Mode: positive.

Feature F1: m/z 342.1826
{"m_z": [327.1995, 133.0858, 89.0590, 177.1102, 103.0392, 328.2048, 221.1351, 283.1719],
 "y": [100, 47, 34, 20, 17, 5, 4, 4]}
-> Probably not a sample metabolite as such: magnesium adduct ion, MgC18H28N3S+. Elutes at 154 s.

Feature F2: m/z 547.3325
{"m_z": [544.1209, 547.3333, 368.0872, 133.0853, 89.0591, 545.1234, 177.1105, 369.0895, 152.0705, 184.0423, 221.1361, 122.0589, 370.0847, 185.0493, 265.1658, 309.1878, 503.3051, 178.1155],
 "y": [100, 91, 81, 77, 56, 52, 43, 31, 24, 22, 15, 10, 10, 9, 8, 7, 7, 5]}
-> Tentative composition C24H51O13+. Elutes at 184 s.

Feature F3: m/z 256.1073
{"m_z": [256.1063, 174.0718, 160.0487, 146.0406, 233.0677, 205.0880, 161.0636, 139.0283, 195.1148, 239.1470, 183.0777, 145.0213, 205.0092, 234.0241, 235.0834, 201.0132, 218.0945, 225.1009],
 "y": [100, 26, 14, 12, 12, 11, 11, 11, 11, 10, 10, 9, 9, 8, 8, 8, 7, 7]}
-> Unknown. Elutes at 173 s.

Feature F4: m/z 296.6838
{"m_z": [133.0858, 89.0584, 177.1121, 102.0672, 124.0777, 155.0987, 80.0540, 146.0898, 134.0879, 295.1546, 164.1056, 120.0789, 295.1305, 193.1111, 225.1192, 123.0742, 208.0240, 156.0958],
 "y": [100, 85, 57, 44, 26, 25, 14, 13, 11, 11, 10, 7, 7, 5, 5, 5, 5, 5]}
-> Low-mass fragments fit 89.0584 C4H9O2+. Possible markers: 89.0584 (polyethylene glycol unit). Elutes at 188 s.

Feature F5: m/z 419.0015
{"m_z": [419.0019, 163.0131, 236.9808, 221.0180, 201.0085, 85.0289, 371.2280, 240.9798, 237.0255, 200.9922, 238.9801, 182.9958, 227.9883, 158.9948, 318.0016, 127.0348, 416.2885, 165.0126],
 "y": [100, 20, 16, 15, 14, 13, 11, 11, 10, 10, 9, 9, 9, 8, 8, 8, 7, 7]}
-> Tentative composition C12H19Cl3NaO8+. A better scan would help confirm this. Elutes at 158 s.

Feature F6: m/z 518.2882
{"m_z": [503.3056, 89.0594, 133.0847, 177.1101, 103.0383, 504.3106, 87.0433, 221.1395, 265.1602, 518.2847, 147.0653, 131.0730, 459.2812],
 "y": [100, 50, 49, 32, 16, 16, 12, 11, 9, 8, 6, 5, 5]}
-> Low-mass fragments fit 103.0383 C4H7O3+, 89.0594 C4H9O2+, 87.0433 C4H7O2+. Possible markers: 89.0594 (polyethylene glycol unit). Elutes at 180 s.

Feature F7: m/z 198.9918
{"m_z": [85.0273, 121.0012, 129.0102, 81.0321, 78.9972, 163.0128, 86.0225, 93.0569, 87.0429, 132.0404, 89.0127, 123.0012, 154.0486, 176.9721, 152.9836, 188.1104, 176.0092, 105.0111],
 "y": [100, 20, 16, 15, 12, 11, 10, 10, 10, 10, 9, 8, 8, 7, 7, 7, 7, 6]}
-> Tentative composition C6H9Cl2O3+. This ion alone may not settle the call. Elutes at 159 s.
Fragment ions: m/z 129.0102 C6H6ClO+ | m/z 87.0429 C4H7O2+ | m/z 85.0273 C4H5O2+

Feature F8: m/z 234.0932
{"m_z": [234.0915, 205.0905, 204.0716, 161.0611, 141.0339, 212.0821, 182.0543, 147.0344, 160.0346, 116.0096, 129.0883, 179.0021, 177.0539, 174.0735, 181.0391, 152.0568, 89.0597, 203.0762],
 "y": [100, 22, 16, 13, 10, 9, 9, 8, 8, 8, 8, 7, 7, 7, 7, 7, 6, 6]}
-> Low-mass fragments fit 89.0597 C4H9O2+. Possible markers: 89.0597 (polyethylene glycol unit). Elutes at 167 s.

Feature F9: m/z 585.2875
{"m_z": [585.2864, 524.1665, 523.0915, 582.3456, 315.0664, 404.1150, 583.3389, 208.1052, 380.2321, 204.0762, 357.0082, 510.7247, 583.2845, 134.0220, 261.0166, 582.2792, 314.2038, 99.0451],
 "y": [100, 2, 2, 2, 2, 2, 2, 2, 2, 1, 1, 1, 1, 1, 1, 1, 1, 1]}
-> Tentative composition C24H50KO13+. A better scan would help confirm this. Elutes at 182 s.

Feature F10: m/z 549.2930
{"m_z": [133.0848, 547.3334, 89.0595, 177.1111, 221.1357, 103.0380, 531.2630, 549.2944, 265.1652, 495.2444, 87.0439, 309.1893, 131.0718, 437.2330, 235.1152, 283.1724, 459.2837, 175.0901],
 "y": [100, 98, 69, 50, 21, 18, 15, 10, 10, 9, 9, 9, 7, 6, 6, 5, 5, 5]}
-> Low-mass fragments fit 103.0380 C4H7O3+, 89.0595 C4H9O2+, 87.0439 C4H7O2+. Possible markers: 89.0595 (polyethylene glycol unit). Elutes at 181 s.

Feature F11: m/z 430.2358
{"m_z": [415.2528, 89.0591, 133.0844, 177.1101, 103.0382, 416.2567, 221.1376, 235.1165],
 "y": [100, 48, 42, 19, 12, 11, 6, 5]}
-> Low-mass fragments fit 103.0382 C4H7O3+, 89.0591 C4H9O2+. Possible markers: 89.0591 (polyethylene glycol unit). Elutes at 169 s.

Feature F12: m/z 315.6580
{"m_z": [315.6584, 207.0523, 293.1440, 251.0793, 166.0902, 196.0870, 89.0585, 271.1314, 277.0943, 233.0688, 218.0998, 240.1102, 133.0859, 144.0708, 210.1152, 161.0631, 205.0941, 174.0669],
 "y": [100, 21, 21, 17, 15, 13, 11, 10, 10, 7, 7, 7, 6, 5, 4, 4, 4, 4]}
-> Low-mass fragments fit 89.0585 C4H9O2+. Possible markers: 89.0585 (polyethylene glycol unit). Elutes at 187 s.

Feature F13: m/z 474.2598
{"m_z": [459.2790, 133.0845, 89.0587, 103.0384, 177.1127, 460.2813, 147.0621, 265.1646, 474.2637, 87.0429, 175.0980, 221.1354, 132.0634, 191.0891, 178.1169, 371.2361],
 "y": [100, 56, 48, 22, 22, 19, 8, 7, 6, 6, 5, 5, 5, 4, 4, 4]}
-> Low-mass fragments fit 103.0384 C4H7O3+, 89.0587 C4H9O2+, 87.0429 C4H7O2+. Possible markers: 89.0587 (polyethylene glycol unit). Elutes at 175 s.

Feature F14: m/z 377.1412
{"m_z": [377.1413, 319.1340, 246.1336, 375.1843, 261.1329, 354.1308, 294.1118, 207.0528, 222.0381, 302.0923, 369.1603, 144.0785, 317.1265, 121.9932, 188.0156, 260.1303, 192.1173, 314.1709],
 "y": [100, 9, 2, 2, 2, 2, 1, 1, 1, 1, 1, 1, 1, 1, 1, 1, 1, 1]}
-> Tentative composition C14H26NaO10+. A better scan would help confirm this. Elutes at 156 s.

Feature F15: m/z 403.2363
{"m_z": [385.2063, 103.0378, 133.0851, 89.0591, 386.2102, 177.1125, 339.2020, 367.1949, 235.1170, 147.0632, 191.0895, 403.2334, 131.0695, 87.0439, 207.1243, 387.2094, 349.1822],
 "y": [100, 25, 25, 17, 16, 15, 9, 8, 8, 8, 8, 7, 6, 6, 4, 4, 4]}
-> Probably not a sample metabolite as such: magnesium adduct ion, MgC14H36N4O6Na+. Elutes at 161 s.

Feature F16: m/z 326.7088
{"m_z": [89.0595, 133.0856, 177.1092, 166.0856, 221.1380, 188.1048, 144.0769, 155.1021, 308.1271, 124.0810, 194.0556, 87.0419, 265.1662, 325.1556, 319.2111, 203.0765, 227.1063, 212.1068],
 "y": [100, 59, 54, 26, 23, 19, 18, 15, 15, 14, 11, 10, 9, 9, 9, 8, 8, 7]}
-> Low-mass fragments fit 89.0595 C4H9O2+. Possible markers: 89.0595 (polyethylene glycol unit). Elutes at 191 s.

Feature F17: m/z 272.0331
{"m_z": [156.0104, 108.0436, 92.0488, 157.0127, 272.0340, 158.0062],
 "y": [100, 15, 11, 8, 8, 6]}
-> Tentative composition C9H11N4O2S2+. The selected precursor is its M+1 isotope peak. Elutes at 164 s.

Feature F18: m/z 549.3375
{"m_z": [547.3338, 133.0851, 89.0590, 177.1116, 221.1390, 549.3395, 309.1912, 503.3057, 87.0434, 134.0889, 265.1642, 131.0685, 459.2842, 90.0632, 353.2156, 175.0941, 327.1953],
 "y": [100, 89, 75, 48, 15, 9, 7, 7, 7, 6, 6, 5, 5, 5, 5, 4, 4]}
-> Low-mass fragments fit 89.0590 C4H9O2+, 87.0434 C4H7O2+. Possible markers: 89.0590 (polyethylene glycol unit). Elutes at 184 s.

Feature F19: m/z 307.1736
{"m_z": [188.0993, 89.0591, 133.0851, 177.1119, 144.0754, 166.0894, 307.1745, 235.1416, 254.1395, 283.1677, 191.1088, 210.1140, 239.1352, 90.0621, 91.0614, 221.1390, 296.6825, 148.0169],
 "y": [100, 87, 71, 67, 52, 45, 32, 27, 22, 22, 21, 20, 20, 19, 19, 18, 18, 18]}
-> Low-mass fragments fit 144.0754 C5H10N3O2+, 89.0591 C4H9O2+. Possible markers: 89.0591 (polyethylene glycol unit). Elutes at 187 s.

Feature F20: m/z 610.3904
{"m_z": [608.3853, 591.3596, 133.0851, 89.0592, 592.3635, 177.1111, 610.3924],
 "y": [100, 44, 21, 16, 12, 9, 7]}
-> [M+NH4]+ of C26H54O14; best candidate, uncertain: HO-PEG13-OH, OCCOCCOCCOCCOCCOCCOCCOCCOCCOCCOCCOCCOCCO. The selected precursor is its M+2 isotope peak. Elutes at 186 s.

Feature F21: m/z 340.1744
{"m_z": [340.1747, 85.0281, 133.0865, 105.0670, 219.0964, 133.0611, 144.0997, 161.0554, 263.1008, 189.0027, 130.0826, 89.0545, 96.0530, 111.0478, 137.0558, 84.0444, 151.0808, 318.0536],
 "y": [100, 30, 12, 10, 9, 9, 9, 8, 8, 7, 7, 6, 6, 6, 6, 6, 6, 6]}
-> Tentative composition C17H26NO6+. Elutes at 168 s.

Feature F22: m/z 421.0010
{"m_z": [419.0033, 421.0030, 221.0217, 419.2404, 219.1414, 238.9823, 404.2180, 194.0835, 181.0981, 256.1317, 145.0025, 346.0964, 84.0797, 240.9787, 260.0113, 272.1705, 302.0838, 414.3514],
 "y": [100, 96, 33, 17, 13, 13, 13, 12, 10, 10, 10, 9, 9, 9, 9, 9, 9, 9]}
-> Low-mass fragments fit 84.0797 C5H10N+. Elutes at 158 s.

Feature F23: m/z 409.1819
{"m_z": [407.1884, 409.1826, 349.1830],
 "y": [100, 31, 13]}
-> Tentative composition C16H34KO9+. This ion alone may not settle the call. Some main peaks are unassigned, so the spectrum may be mixed. Elutes at 159 s.

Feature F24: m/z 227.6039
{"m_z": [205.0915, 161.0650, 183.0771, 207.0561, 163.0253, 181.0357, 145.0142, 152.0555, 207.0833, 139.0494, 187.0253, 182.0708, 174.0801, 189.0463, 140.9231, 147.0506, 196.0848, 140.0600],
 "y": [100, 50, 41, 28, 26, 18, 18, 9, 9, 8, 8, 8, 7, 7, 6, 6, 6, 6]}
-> Unknown. Elutes at 166 s.

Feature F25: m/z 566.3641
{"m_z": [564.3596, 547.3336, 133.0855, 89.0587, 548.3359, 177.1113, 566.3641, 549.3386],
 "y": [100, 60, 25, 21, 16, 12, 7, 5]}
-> Low-mass fragments fit 133.0855 C6H13O3+, 89.0587 C4H9O2+. Possible markers: 133.0855 (polyethylene glycol unit), 89.0587 (polyethylene glycol unit). Elutes at 182 s.

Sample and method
Sample origin: Homo sapiens
Mass spectrometer: maXis impact HD
Preparation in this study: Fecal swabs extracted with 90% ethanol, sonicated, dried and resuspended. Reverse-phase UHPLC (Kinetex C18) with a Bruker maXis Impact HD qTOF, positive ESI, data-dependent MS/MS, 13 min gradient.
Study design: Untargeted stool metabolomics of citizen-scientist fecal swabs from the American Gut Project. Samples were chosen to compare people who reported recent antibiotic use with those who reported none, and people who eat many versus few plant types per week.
Material: stool (fecal swab)
Method: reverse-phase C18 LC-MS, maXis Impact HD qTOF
Extract: 90% ethanol-water
Title: American Gut Phase 1 - Metabolomics
Tags: human, stool, fecal, metabolome
